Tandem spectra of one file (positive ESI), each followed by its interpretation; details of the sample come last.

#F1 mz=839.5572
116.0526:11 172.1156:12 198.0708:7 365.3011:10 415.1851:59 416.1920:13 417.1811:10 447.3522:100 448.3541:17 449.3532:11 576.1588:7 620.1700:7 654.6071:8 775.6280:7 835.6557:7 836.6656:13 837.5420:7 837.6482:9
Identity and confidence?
Best ion formula, uncertain: C48H81NaO8P+. This ion alone may not settle the call. RT 761 s.

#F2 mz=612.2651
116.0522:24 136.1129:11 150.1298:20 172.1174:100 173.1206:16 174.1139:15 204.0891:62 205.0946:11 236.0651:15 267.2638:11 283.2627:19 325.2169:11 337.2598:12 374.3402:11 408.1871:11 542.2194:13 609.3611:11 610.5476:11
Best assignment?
By mass alone: 136.1129 C9H14N+. RT 777 s.

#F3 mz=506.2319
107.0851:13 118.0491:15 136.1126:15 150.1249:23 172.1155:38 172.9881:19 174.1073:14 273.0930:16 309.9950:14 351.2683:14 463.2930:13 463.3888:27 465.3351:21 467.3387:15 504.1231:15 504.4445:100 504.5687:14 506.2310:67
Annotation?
By mass alone: 136.1126 C9H14N+, 118.0491 C4H8NO3+. RT 781 s.

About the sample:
Organism or sample type: Streptococcus sobrinus
MS platform: maXis
Sample metadata: material: biofilm extract
Data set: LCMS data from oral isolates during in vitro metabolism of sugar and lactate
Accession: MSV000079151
